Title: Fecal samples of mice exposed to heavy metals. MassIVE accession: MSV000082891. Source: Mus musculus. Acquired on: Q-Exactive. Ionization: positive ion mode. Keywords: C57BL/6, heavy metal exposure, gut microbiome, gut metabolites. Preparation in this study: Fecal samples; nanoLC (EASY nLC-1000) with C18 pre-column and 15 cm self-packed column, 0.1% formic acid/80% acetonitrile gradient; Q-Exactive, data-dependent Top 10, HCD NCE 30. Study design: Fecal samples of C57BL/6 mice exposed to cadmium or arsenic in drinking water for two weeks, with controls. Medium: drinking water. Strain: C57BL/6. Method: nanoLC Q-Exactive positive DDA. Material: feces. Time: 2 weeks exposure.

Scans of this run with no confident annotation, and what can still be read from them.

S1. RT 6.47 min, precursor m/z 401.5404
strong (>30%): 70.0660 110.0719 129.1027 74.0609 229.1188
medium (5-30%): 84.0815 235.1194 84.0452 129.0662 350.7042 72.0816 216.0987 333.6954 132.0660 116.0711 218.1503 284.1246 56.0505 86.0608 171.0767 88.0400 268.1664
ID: Small ions: 171.0767 C7H11N2O3+, 132.0660 C5H10NO3+, 129.1027 C6H13N2O+, 129.0662 C5H9N2O2+, 116.0711 C5H10NO2+, 110.0719 C5H8N3+, 88.0400 C3H6NO2+, 86.0608 C4H8NO+, 84.0815 C5H10N+, 84.0452 C4H6NO+, 74.0609 C3H8NO+, 72.0816 C4H10N+, 70.0660 C4H8N+, 56.0505 C3H6N+. Formula: undetermined. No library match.

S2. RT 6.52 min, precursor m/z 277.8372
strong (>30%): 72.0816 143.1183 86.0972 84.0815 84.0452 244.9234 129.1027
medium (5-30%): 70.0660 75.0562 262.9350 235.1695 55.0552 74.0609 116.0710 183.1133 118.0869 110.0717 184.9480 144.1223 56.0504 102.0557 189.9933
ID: Small ions: 75.0562 C2H7N2O+, 74.0609 C3H8NO+, 72.0816 C4H10N+, 70.0660 C4H8N+, 56.0504 C3H6N+, 55.0552 C4H7+. Formula: undetermined. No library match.

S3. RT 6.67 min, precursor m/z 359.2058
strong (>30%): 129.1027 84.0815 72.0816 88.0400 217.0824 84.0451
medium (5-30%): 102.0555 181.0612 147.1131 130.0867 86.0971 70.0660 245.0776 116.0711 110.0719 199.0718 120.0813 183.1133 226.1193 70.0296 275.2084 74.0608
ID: Small ions: 147.1131 C6H15N2O2+, 120.0813 C8H10N+, 116.0711 C5H10NO2+, 110.0719 C5H8N3+, 102.0555 C4H8NO2+, 88.0400 C3H6NO2+, 86.0971 C5H12N+, 84.0815 C5H10N+, 84.0451 C4H6NO+, 74.0608 C3H8NO+, 72.0816 C4H10N+, 70.0660 C4H8N+, 70.0296 C3H4NO+. Formula: undetermined. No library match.

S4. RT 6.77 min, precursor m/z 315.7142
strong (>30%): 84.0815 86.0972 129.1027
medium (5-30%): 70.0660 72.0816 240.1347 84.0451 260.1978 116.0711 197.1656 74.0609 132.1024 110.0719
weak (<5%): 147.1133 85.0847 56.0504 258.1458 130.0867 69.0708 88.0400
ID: Small ions: 110.0719 C5H8N3+, 86.0972 C5H12N+, 84.0815 C5H10N+, 84.0451 C4H6NO+, 74.0609 C3H8NO+, 72.0816 C4H10N+, 70.0660 C4H8N+. Formula: undetermined. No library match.

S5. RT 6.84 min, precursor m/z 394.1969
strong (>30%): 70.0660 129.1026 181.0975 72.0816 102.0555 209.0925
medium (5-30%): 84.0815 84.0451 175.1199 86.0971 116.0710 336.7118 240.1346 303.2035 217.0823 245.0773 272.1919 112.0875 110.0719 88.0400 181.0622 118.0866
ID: Small ions: 118.0866 C5H12NO2+, 116.0710 C5H10NO2+, 112.0875 C5H10N3+, 110.0719 C5H8N3+, 102.0555 C4H8NO2+, 88.0400 C3H6NO2+, 86.0971 C5H12N+, 84.0815 C5H10N+, 84.0451 C4H6NO+, 72.0816 C4H10N+, 70.0660 C4H8N+. Formula: undetermined. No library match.

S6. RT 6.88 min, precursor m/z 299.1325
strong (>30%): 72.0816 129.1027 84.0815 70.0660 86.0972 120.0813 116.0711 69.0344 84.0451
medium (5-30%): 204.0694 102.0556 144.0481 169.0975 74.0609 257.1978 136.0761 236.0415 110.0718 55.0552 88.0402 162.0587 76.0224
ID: Small ions: 120.0813 C8H10N+, 116.0711 C5H10NO2+, 110.0718 C5H8N3+, 102.0556 C4H8NO2+, 88.0402 C3H6NO2+, 86.0972 C5H12N+, 84.0815 C5H10N+, 84.0451 C4H6NO+, 74.0609 C3H8NO+, 72.0816 C4H10N+, 70.0660 C4H8N+, 69.0344 C4H5O+, 55.0552 C4H7+. Formula: undetermined. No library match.

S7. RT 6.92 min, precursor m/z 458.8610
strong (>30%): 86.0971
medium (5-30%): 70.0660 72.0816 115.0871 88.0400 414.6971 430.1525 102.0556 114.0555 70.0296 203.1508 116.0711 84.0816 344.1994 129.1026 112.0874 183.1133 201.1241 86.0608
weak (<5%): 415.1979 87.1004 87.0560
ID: Small ions: 116.0711 C5H10NO2+, 115.0871 C5H11N2O+, 114.0555 C5H8NO2+, 112.0874 C5H10N3+, 102.0556 C4H8NO2+, 88.0400 C3H6NO2+, 86.0971 C5H12N+, 86.0608 C4H8NO+, 84.0816 C5H10N+, 72.0816 C4H10N+, 70.0660 C4H8N+, 70.0296 C3H4NO+. Formula: undetermined. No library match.

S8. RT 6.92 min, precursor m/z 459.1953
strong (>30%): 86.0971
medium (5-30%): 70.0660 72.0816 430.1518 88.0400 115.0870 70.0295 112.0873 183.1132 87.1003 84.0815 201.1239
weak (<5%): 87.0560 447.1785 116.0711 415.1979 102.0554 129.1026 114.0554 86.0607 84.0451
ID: Small ions: 115.0870 C5H11N2O+, 112.0873 C5H10N3+, 88.0400 C3H6NO2+, 86.0971 C5H12N+, 84.0815 C5H10N+, 72.0816 C4H10N+, 70.0660 C4H8N+, 70.0295 C3H4NO+. Candidate ion formulas, none certain: C19H28N6NaO6+, score 0.32. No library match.

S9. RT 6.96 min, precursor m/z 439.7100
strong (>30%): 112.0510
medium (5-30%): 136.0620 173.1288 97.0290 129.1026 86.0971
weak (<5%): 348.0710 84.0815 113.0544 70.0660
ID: Small ions: 112.0510 C4H6N3O+, 97.0290 C5H5O2+, 86.0971 C5H12N+. Formula: undetermined. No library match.

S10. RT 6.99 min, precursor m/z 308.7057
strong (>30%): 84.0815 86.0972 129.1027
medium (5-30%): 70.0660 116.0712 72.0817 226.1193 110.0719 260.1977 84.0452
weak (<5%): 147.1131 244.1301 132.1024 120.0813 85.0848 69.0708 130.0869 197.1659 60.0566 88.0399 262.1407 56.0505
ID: Small ions: 86.0972 C5H12N+, 84.0815 C5H10N+, 84.0452 C4H6NO+, 72.0817 C4H10N+, 70.0660 C4H8N+. Formula: undetermined. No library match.

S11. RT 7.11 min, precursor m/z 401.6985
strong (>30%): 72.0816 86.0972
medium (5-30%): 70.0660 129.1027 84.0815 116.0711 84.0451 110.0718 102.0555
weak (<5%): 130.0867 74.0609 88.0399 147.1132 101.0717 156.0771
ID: Small ions: 116.0711 C5H10NO2+, 110.0718 C5H8N3+, 102.0555 C4H8NO2+, 86.0972 C5H12N+, 84.0815 C5H10N+, 84.0451 C4H6NO+, 72.0816 C4H10N+, 70.0660 C4H8N+. Formula: undetermined. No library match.

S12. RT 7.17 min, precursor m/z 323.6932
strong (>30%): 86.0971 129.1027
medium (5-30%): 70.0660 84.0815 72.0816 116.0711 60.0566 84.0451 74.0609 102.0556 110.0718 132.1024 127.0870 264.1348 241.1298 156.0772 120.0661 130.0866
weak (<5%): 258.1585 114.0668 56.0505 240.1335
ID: Small ions: 120.0661 C4H10NO3+, 116.0711 C5H10NO2+, 110.0718 C5H8N3+, 102.0556 C4H8NO2+, 86.0971 C5H12N+, 84.0815 C5H10N+, 84.0451 C4H6NO+, 74.0609 C3H8NO+, 72.0816 C4H10N+, 70.0660 C4H8N+. Formula: undetermined. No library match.

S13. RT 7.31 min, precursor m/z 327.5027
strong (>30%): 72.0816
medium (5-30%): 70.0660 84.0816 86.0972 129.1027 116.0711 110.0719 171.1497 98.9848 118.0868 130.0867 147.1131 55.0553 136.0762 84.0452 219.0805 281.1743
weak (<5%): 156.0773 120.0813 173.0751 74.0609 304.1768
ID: Small ions: 118.0868 C5H12NO2+, 116.0711 C5H10NO2+, 110.0719 C5H8N3+, 86.0972 C5H12N+, 84.0816 C5H10N+, 84.0452 C4H6NO+, 72.0816 C4H10N+, 70.0660 C4H8N+, 55.0553 C4H7+. Formula: undetermined. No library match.

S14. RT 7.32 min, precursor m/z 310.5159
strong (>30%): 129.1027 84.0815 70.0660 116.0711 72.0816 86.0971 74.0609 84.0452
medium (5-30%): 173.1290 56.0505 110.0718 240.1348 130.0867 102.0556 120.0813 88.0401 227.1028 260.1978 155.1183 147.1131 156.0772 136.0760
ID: Small ions: 110.0718 C5H8N3+, 102.0556 C4H8NO2+, 88.0401 C3H6NO2+, 86.0971 C5H12N+, 84.0815 C5H10N+, 84.0452 C4H6NO+, 74.0609 C3H8NO+, 72.0816 C4H10N+, 70.0660 C4H8N+, 56.0505 C3H6N+. Formula: undetermined. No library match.

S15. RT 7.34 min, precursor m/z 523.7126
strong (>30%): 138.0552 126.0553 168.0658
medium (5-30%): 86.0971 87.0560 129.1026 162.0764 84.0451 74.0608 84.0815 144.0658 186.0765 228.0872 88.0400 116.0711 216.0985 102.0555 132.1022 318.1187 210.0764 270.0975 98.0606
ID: Small ions: 144.0658 C6H10NO3+, 116.0711 C5H10NO2+, 102.0555 C4H8NO2+, 98.0606 C5H8NO+, 88.0400 C3H6NO2+, 87.0560 C3H7N2O+, 86.0971 C5H12N+, 84.0815 C5H10N+, 84.0451 C4H6NO+, 74.0608 C3H8NO+. Formula: undetermined. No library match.

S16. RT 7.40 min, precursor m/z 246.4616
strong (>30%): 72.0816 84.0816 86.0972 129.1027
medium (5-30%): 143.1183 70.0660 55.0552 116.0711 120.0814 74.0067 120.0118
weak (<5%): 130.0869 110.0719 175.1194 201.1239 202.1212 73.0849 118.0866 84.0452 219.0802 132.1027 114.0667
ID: Formula: undetermined. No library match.

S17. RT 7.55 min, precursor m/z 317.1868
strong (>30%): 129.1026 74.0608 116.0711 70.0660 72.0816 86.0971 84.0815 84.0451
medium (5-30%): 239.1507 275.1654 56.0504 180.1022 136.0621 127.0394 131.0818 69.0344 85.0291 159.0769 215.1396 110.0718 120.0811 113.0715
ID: Candidate ion formulas, none certain: C18H25N2O3+, score 0.70. Top candidate: [M+H]+ of C18H24N2O3. Assuming C18H25N2O3+: peaks explained: 275.1654 C17H23O3+, 215.1396 C10H19N2O3+, 180.1022 C10H14NO2+, 159.0769 C6H11N2O3+, 131.0818 C5H11N2O2+, 129.1026 C6H13N2O+, 127.0394 C6H7O3+, 120.0811 C8H10N+, 116.0711 C5H10NO2+, 113.0715 C5H9N2O+, 86.0971 C5H12N+, 85.0291 C4H5O2+, 84.0815 C5H10N+, 84.0451 C4H6NO+, 74.0608 C3H8NO+, 72.0816 C4H10N+, 70.0660 C4H8N+, 69.0344 C4H5O+, 56.0504 C3H6N+. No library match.

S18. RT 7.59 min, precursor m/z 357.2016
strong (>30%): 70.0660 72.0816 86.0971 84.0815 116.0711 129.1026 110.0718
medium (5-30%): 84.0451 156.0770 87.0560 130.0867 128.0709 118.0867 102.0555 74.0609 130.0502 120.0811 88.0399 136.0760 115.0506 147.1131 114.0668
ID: Small ions: 156.0770 C6H10N3O2+, 147.1131 C6H15N2O2+, 130.0502 C5H8NO3+, 120.0811 C8H10N+, 118.0867 C5H12NO2+, 116.0711 C5H10NO2+, 115.0506 C4H7N2O2+, 114.0668 C4H8N3O+, 110.0718 C5H8N3+, 102.0555 C4H8NO2+, 88.0399 C3H6NO2+, 87.0560 C3H7N2O+, 86.0971 C5H12N+, 84.0815 C5H10N+, 84.0451 C4H6NO+, 74.0609 C3H8NO+, 72.0816 C4H10N+, 70.0660 C4H8N+. Candidate ion formulas, none certain: C17H29N2O6+, score 0.21. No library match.

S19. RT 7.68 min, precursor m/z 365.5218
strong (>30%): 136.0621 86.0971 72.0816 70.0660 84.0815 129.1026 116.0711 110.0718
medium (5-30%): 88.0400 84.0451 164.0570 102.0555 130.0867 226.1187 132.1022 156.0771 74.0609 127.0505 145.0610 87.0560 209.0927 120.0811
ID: Small ions: 156.0771 C6H10N3O2+, 145.0610 C5H9N2O3+, 127.0505 C5H7N2O2+, 120.0811 C8H10N+, 116.0711 C5H10NO2+, 110.0718 C5H8N3+, 102.0555 C4H8NO2+, 88.0400 C3H6NO2+, 87.0560 C3H7N2O+, 86.0971 C5H12N+, 84.0815 C5H10N+, 84.0451 C4H6NO+, 74.0609 C3H8NO+, 72.0816 C4H10N+, 70.0660 C4H8N+. Formula: undetermined. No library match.

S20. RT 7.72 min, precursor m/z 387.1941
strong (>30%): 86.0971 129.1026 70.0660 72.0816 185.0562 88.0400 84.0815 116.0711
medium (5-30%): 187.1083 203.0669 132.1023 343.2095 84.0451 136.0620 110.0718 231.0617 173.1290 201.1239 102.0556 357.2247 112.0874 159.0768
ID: Small ions: 159.0768 C6H11N2O3+, 116.0711 C5H10NO2+, 112.0874 C5H10N3+, 110.0718 C5H8N3+, 102.0556 C4H8NO2+, 88.0400 C3H6NO2+, 86.0971 C5H12N+, 84.0815 C5H10N+, 84.0451 C4H6NO+, 72.0816 C4H10N+, 70.0660 C4H8N+. Formula: undetermined. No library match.

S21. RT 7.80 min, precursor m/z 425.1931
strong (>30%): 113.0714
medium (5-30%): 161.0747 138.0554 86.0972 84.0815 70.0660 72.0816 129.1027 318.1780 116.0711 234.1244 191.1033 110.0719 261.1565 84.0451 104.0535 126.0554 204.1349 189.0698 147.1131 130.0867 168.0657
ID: Small ions: 147.1131 C6H15N2O2+, 130.0867 C6H12NO2+, 126.0554 C6H8NO2+, 116.0711 C5H10NO2+, 113.0714 C5H9N2O+, 110.0719 C5H8N3+, 86.0972 C5H12N+, 84.0815 C5H10N+, 84.0451 C4H6NO+, 72.0816 C4H10N+, 70.0660 C4H8N+. Formula: undetermined. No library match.

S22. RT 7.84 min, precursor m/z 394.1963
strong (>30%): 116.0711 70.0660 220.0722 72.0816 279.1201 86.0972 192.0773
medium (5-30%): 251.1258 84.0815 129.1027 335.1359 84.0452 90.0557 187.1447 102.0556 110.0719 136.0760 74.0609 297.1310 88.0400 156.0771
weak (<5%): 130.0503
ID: Small ions: 156.0771 C6H10N3O2+, 116.0711 C5H10NO2+, 110.0719 C5H8N3+, 102.0556 C4H8NO2+, 90.0557 C3H8NO2+, 88.0400 C3H6NO2+, 86.0972 C5H12N+, 84.0815 C5H10N+, 84.0452 C4H6NO+, 74.0609 C3H8NO+, 72.0816 C4H10N+, 70.0660 C4H8N+. Formula: undetermined. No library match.
